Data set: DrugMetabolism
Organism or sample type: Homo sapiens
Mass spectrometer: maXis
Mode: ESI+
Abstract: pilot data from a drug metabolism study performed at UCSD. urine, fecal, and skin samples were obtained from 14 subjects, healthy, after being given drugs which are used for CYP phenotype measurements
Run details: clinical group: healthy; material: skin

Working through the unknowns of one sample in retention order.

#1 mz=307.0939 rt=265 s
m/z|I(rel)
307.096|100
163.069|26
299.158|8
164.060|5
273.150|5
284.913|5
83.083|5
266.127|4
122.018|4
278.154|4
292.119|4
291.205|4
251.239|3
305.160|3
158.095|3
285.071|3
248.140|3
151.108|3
Tentative composition C17H16NaO4+. A better scan would help confirm this.

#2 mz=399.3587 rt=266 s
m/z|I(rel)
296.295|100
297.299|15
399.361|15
[M+H]+ of C23H46N2O3; probably pendecamaine, CCCCCCCCCCCCCCCC(=O)NCCC[N+](C)(C)CC(=O)[O-] or a near isomer. Likely class: Carboxylic acids and derivatives. Estimated probability 0.80.
Fragment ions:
- 296.295 C19H38NO+
- 399.361 C23H47N2O3+ (precursor)
Chance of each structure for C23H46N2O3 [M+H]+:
- pendecamaine, CCCCCCCCCCCCCCCC(=O)NCCC[N+](C)(C)CC(=O)[O-] (0.80)
- something else (0.20)

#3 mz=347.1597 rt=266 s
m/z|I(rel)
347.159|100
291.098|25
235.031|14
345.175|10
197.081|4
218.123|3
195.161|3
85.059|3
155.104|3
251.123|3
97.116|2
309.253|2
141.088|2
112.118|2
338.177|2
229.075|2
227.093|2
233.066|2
Tentative composition C14H29NaO6P+. A better scan would help confirm this. Estimated probability 0.81.
Fragment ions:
- 141.088 C6H14NaO2+
- 155.104 C7H16NaO2+
- 235.031 C6H13NaO6P+
- 291.098 C10H21NaO6P+ (loss of C4H8)
- 347.159 C14H29NaO6P+ (precursor)

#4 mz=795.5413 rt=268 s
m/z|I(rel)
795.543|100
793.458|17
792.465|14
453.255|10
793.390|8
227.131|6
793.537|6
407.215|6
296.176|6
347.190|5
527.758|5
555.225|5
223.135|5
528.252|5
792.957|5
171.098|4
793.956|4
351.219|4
Tentative composition C39H80NaO14+. Another ion of the same compound would help confirm this.

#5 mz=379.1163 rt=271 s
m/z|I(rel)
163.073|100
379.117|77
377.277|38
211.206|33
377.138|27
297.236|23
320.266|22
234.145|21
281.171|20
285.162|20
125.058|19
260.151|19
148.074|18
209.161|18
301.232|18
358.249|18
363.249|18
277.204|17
Tentative composition C20H20NaO6+. A better scan would help confirm this. Some main peaks are unassigned, so the spectrum may be mixed.

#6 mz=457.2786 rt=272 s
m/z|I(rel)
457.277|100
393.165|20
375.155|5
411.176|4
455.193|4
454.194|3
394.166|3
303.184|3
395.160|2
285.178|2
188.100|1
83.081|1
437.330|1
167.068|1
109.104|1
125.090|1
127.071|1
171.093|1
Tentative composition C22H42NaO8+. Another ion of the same compound would help confirm this.

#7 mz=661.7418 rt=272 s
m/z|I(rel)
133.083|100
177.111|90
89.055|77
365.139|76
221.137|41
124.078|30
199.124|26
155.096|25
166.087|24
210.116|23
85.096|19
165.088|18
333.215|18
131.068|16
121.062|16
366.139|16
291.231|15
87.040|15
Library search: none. Formula: undetermined.

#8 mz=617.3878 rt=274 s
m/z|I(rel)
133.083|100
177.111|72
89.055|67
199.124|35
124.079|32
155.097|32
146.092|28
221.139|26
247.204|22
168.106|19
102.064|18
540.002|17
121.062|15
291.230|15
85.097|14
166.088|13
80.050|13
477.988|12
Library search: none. Formula: undetermined. Fragments with one fitting formula: 102.064 C3H8N3O+, 80.050 C5H6N+.

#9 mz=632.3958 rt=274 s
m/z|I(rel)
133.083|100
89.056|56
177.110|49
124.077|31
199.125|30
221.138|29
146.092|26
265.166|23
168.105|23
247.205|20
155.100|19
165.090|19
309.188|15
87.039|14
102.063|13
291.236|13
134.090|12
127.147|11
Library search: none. Formula: undetermined. Fragments with one fitting formula: 127.147 C9H19+.

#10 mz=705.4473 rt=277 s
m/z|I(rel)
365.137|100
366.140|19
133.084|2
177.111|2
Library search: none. Ranked ion formulas (unconfirmed): C47H61O5+ (score 0.09, explains 85%).

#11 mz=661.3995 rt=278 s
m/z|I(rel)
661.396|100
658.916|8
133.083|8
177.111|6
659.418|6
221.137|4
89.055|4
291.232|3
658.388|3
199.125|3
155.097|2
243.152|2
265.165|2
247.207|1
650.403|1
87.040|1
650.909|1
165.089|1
Tentative composition C30H61O15+.

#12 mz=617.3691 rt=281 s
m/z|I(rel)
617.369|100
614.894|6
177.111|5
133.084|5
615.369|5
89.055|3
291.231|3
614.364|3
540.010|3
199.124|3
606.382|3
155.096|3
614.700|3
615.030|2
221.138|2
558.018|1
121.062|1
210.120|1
Tentative composition C28H57O14+. A better scan would help confirm this.

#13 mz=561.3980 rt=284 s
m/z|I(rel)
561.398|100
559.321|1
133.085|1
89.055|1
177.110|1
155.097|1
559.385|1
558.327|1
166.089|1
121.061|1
Tentative composition C28H58NaO9+.

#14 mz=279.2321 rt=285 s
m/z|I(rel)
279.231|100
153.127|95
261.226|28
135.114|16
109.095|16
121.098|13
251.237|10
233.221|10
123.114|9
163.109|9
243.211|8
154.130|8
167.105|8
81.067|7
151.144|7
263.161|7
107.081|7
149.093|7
Tentative composition C18H31O2+. Estimated probability 0.88.
Fragment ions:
- 153.127 C10H17O+
- 167.105 C10H15O2+
- 243.211 C18H27+ (loss of 2 H2O)
- 251.237 C17H31O+ (loss of CO)
- 279.231 C18H31O2+ (precursor)

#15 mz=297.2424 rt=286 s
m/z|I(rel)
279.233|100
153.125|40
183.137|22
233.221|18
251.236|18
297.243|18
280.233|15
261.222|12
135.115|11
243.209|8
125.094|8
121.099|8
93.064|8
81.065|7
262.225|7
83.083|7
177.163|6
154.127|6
Likely formula C18H32O3 ([M+H]+, ion C18H33O3+). Estimated probability 0.82.
Fragment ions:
- 121.099 C9H13+
- 135.115 C10H15+
- 153.125 C10H17O+
- 177.163 C13H21+
- 183.137 C11H19O2+
- 243.209 C18H27+ (loss of 3 H2O)
- 251.236 C17H31O+ (loss of CH2O2)
- 261.222 C18H29O+ (loss of 2 H2O)
- 279.233 C18H31O2+ (loss of H2O)
- 297.243 C18H33O3+ (precursor)

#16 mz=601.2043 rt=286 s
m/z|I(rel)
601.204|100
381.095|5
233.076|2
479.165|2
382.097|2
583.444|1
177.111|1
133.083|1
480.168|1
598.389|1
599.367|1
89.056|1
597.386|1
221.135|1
Tentative composition C25H38NaO15+. This spectrum alone may not be enough to confirm it.

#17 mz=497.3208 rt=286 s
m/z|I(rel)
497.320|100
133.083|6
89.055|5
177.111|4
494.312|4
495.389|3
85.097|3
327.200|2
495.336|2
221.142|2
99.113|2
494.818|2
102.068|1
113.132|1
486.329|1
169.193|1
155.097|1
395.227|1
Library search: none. Formula: undetermined. Fragments with one fitting formula: 169.193 C12H25+, 113.132 C8H17+.

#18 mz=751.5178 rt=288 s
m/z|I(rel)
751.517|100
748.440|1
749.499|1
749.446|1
Composition C37H76NaO13+; not identified further. Another ion of the same compound would help confirm this.

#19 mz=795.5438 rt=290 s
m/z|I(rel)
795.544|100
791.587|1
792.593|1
Tentative composition C39H80NaO14+. Another ion of the same compound would help confirm this.

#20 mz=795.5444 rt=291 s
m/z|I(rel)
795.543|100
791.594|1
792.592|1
Tentative composition C39H80NaO14+. Another ion of the same compound would help confirm this.

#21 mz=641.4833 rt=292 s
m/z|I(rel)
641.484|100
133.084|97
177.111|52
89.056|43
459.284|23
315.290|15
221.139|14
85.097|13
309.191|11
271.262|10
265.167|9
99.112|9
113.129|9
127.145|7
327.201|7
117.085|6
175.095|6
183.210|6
Tentative composition C33H69O11+. A better scan would help confirm this.

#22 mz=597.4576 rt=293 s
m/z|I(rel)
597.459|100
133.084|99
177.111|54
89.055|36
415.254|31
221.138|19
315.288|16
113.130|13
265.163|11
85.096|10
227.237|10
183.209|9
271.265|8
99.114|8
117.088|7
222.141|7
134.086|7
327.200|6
Likely formula C31H64O10 ([M+H]+, ion C31H65O10+). Likely class: Organooxygen compounds. Estimated probability 0.84.
Fragment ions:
- 113.130 C8H17+
- 133.084 C6H13O3+
- 177.111 C8H17O4+
- 183.209 C13H27+
- 221.138 C10H21O5+
- 227.237 C15H31O+
- 265.163 C12H25O6+
- 315.288 C19H39O3+
- 327.200 C14H31O8+
- 415.254 C18H39O10+
- 597.459 C31H65O10+ (precursor)
Chance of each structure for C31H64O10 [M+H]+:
- CCCCCCCCCCCCCOCCOCCOCCOCCOCCOCCOCCOCCOCCO (0.35)
- CCCCCCCCCCC(C)COCCOCCOCCOCCOCCOCCOCCOCCOCCO (0.04)
- CC(C)CCCCCCCCCCOCCOCCOCCOCCOCCOCCOCCOCCOCCO (0.04)
- CCCCCCCC(CCCCC)OCCOCCOCCOCCOCCOCCOCCOCCOCCO (0.03)
- something else (0.54)

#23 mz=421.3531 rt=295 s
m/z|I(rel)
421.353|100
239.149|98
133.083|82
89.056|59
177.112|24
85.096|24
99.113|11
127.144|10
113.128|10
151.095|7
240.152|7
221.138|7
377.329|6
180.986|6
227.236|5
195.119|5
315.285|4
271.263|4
Composition C23H49O6+; not identified further. A better scan would help confirm this.

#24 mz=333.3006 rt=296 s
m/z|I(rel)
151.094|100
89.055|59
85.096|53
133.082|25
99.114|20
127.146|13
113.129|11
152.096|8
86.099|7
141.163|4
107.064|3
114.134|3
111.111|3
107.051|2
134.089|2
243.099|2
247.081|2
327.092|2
Tentative composition C19H41O4+. A better scan would help confirm this. Some main peaks are unassigned, so the spectrum may be mixed.

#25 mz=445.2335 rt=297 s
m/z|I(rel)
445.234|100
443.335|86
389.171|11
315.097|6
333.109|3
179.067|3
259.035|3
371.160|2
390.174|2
Tentative composition C20H39NaO7P+.
